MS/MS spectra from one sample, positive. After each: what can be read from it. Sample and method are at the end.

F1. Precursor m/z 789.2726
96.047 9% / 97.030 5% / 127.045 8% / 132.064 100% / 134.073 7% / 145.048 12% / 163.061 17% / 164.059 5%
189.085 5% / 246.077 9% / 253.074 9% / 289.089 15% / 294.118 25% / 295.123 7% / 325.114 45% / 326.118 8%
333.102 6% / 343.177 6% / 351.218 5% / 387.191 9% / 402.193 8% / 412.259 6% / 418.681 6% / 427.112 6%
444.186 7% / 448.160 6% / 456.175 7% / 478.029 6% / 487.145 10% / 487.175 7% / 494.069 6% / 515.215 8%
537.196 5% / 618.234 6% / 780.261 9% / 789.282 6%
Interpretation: Low-mass fragments fit 132.064 C5H10NO3+, 97.030 C5H5O2+. It comes off at 2.4 min.

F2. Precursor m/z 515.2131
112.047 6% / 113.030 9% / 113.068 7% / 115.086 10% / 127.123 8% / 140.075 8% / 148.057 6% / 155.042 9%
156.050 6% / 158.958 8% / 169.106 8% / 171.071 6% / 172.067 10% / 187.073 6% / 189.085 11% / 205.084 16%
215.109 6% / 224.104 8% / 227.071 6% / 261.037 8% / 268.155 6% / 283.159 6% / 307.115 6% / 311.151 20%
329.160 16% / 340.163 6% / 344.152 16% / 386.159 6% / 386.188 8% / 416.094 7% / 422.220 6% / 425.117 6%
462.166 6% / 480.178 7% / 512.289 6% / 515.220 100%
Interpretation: Precursor loses H2O + NH3 to 480.178. Low-mass fragments fit 127.123 C7H15N2+, 115.086 C5H11N2O+. It comes off at 2.8 min.

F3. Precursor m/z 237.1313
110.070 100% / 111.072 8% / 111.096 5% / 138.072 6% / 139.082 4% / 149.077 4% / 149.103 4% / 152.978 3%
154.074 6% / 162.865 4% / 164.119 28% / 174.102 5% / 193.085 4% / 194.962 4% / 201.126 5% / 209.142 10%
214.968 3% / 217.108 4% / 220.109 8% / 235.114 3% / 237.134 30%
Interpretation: Likely formula C11H16N4O2 ([M+H]+, ion C11H17N4O2+). It comes off at 3.1 min.
Peaks:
- 237.134 = C11H17N4O2+ precursor
- 220.109 = C11H14N3O2+ (NH3 lost)
- 209.142 = C10H17N4O+ (CO lost)
- 174.102 = C10H12N3+ (CH5NO2 lost)
- 164.119 = C9H14N3+ (C2H3NO2 lost)
- 149.103 = C4H13N4O2+ (C7H4 lost)
- 110.070 = C5H8N3+

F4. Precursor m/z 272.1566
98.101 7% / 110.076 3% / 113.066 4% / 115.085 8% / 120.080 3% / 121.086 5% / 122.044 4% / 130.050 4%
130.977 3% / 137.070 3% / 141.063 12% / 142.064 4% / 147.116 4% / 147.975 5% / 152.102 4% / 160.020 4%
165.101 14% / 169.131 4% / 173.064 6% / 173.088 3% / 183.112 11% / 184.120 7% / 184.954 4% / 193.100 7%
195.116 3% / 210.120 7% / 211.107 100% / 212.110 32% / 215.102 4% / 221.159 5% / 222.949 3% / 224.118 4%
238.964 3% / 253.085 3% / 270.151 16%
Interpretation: Low-mass fragments fit 121.086 C5H13O3+, 115.085 C5H11N2O+. It comes off at 3.1 min.

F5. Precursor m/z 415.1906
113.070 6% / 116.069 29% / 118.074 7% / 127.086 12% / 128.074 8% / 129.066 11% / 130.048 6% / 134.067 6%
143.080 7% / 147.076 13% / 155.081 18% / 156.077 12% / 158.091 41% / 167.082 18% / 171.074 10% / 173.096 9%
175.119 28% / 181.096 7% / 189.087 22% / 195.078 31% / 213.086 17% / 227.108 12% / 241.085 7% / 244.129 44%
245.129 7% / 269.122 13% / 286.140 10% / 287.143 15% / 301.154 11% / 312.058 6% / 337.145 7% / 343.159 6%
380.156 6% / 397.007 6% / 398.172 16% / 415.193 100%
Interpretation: Precursor loses H2O + NH3 to 380.156, C6H6 to 337.145. Low-mass fragments fit 116.069 C5H10NO2+. It comes off at 3.5 min.

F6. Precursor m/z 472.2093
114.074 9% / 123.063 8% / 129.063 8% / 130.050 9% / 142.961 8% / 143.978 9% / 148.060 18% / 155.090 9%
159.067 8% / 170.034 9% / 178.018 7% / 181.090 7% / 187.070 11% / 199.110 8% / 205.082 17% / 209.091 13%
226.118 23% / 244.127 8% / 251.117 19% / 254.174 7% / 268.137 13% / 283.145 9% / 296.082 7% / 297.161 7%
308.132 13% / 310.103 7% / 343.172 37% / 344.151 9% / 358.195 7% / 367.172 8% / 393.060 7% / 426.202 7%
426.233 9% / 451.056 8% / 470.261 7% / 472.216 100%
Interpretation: Precursor loses CH2O2 to 426.202. It comes off at 4.2 min.

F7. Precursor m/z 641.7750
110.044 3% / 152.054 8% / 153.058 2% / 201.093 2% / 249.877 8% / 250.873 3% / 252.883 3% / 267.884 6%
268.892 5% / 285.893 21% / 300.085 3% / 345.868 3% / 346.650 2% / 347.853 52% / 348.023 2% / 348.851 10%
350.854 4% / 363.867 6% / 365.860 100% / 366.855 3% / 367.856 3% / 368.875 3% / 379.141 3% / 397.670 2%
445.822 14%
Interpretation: Likely inorganic or metal-containing ion. It comes off at 4.3 min.

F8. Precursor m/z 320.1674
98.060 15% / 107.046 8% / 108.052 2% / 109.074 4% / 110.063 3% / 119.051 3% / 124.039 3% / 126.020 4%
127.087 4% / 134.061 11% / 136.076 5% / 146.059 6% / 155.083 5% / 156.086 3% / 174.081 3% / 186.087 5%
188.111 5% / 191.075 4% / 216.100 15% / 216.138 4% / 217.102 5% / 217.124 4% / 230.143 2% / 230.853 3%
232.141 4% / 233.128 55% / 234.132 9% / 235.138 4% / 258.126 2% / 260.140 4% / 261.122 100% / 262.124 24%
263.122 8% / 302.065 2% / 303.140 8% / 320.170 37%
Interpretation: Tentatively N=C(N)NCCCC1NC(=O)C(Cc2ccc(O)cc2)NC1=O or a related isomer (C15H21N5O3, [M+H]+). It comes off at 6.3 min.
Peaks:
- 320.170 = C15H22N5O3+ precursor
- 261.122 = C14H17N2O3+ (CH5N3 lost)
- 233.128 = C13H17N2O2+ (C2H5N3O lost)
- 232.141 = C8H18N5O3+ (C7H4 lost)
- 186.087 = C7H12N3O3+
- 155.083 = C7H11N2O2+
- 146.059 = C9H8NO+
- 136.076 = C8H10NO+
- 134.061 = C8H8NO+
- 127.087 = C6H11N2O+
- 126.020 = C5H4NO3+
- 109.074 = C6H9N2+
- 107.046 = C2H7N2O3+
- 98.060 = C5H8NO+
Possible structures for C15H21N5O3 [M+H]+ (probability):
- N=C(N)NCCCC1NC(=O)C(Cc2ccc(O)cc2)NC1=O, p=0.64
- none of these, p=0.36

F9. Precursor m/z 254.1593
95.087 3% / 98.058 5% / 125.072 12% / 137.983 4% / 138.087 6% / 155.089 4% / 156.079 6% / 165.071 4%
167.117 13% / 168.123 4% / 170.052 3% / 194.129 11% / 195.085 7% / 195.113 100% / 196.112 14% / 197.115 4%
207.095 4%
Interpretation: Likely formula C11H19N5O2 ([M+H]+, ion C11H20N5O2+). This scan alone may not settle the call. It comes off at 6.9 min.
Peaks:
- 195.113 = C10H15N2O2+ (CH5N3 lost)
- 194.129 = C10H16N3O+ (CH4N2O lost)
- 167.117 = C9H15N2O+ (C2H5N3O lost)
- 125.072 = C6H9N2O+
Possible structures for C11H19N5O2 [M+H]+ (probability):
- Verpacamide A, NC(N)=NCCCC1NC(=O)C2CCCN2C1=O, p=0.42
- none of these, p=0.58

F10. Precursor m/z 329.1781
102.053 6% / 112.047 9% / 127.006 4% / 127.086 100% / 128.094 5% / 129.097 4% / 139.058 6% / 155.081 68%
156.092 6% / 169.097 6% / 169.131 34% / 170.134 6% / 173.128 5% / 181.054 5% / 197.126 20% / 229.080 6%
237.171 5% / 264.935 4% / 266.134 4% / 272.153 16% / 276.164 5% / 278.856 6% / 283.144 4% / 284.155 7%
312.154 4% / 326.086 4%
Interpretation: Likely formula C14H24N4O5 ([M+H]+, ion C14H25N4O5+). This scan alone may not settle the call. It comes off at 7.8 min.
Peaks:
- 312.154 = C14H22N3O5+ (NH3 lost)
- 229.080 = C9H13N2O5+
- 173.128 = C8H17N2O2+
- 169.097 = C8H13N2O2+
- 155.081 = C7H11N2O2+
- 127.086 = C6H11N2O+
Possible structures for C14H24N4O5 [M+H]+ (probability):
- CC(C)C(NC(=O)C1CCCN1C(=O)CN)C(=O)NCC(=O)O (in silico), p=0.12
- none of these, p=0.88

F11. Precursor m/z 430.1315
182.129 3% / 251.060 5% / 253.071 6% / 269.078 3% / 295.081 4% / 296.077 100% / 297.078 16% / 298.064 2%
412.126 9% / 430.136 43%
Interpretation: Likely O=c1[nH]c(=O)c2nc(-c3c[nH]c4ccccc34)c(=O)n(CC(O)C(O)C(O)CO)c2[nH]1 (C19H19N5O7, [M+H]+). It comes off at 9.7 min.
Peaks:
- 430.136 = C19H20N5O7+ precursor
- 412.126 = C19H18N5O6+ (H2O lost)
Possible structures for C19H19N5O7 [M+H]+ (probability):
- O=c1[nH]c(=O)c2nc(-c3c[nH]c4ccccc34)c(=O)n(CC(O)C(O)C(O)CO)c2[nH]1, p=0.71
- none of these, p=0.29

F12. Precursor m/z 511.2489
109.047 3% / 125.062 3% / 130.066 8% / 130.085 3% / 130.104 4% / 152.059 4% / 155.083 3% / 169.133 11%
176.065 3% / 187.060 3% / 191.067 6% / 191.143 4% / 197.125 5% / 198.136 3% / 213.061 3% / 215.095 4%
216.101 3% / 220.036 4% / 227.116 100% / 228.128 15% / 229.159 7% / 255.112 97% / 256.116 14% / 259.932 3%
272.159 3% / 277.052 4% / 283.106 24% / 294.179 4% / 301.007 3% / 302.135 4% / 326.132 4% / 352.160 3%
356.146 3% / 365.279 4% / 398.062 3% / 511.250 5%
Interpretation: Ranked ion formulas (unconfirmed): C21H39N2O12+, score 0.10. It comes off at 10.1 min.

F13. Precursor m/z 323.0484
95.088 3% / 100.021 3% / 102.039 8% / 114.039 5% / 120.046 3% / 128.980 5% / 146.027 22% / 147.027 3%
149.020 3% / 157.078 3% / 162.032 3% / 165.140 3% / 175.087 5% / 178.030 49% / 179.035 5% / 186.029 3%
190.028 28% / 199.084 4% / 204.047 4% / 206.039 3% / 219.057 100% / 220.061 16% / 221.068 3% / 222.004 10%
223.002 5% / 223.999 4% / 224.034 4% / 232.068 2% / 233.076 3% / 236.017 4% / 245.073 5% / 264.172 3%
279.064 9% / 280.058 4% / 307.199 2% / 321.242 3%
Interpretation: Tentatively CN1C(C(=O)O)CSC1c1csc(-c2ccccc2O)n1 (C14H14N2O3S2, [M+H]+). It comes off at 10.4 min.
Peaks:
- 279.064 = C13H15N2OS2+ (CO2 lost)
- 245.073 = C13H13N2OS+ (CH2O2S lost)
- 223.002 = C9H7N2OS2+
- 222.004 = C10H8NOS2+
- 175.087 = C10H11N2O+
- 146.027 = C5H8NO2S+
- 114.039 = C5H8NS+
- 102.039 = C4H8NS+
Possible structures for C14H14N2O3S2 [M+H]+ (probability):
- CN1C(C(=O)O)CSC1c1csc(-c2ccccc2O)n1, p=0.69
- none of these, p=0.31

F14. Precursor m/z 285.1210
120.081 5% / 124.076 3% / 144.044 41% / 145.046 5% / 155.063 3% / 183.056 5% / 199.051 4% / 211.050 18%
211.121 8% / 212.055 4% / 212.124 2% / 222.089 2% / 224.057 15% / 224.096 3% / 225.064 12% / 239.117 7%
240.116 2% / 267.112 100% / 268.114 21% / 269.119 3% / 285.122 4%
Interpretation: Tentatively CC(C)Cc1nc(C(=O)O)c(-c2c[nH]c3ccccc23)o1 or a related isomer (C16H16N2O3, [M+H]+). Likely class: Indoles and derivatives. It comes off at 10.8 min.
Peaks:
- 285.122 = C16H17N2O3+ precursor
- 267.112 = C16H15N2O2+ (H2O lost)
- 239.117 = C15H15N2O+ (CH2O2 lost)
- 225.064 = C13H9N2O2+ (C3H8O lost)
- 211.121 = C14H15N2+ (C2H2O3 lost)
- 211.050 = C12H7N2O2+ (C4H10O lost)
- 199.051 = C11H7N2O2+ (C5H10O lost)
- 183.056 = C11H7N2O+
- 144.044 = C9H6NO+
- 120.081 = C8H10N+
Possible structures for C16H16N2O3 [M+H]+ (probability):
- CC(C)Cc1nc(C(=O)O)c(-c2c[nH]c3ccccc23)o1, p=0.39
- 2-butyl-5-indol-1-yl-1,3-oxazole-4-carboxylic acid, CCCCc1nc(C(=O)O)c(-n2ccc3ccccc32)o1, p=0.03
- none of these, p=0.58

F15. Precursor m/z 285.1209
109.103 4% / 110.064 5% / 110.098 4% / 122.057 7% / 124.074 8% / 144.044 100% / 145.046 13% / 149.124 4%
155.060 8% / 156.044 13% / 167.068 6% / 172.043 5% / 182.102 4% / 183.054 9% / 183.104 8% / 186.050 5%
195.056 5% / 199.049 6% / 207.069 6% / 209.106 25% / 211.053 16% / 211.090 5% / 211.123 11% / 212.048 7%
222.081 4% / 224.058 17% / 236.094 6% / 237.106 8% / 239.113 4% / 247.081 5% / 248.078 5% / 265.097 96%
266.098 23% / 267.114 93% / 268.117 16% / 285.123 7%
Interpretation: Likely formula C16H16N2O3 ([M+H]+, ion C16H17N2O3+). This scan alone may not settle the call. It comes off at 10.9 min.
Peaks:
- 285.123 = C16H17N2O3+ precursor
- 267.114 = C16H15N2O2+ (H2O lost)
- 211.123 = C14H15N2+ (C2H2O3 lost)
- 209.106 = C14H13N2+ (C2H4O3 lost)
- 199.049 = C11H7N2O2+ (C5H10O lost)
- 195.056 = C12H7N2O+ (C4H10O2 lost)
- 183.054 = C11H7N2O+
- 167.068 = C9H11O3+
- 156.044 = C10H6NO+
- 155.060 = C10H7N2+
- 144.044 = C9H6NO+
- 124.074 = C7H10NO+
- 110.098 = C7H12N+
- 109.103 = C8H13+
Possible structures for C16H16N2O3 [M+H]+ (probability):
- CC(C)Cc1nc(C(=O)O)c(-c2c[nH]c3ccccc23)o1, p=0.31
- 2-butyl-5-indol-1-yl-1,3-oxazole-4-carboxylic acid, CCCCc1nc(C(=O)O)c(-n2ccc3ccccc32)o1, p=0.03
- none of these, p=0.66

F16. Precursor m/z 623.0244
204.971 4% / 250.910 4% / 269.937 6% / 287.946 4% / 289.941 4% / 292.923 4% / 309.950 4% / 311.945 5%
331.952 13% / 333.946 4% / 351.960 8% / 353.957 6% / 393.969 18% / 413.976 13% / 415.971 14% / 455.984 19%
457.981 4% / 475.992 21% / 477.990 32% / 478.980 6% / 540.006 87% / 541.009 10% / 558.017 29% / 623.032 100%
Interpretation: Likely inorganic or metal-containing ion. It comes off at 11.3 min.

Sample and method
Species named by the depositors: Colostethus panamansis
Instrument: maXis
Medium: R2A broth
Setting: ventral skin
Extract: ethyl acetate
Study: 3D molecular cartography of the Panamanian rocket frog Colostethus panamansis (Dendrobatidae)
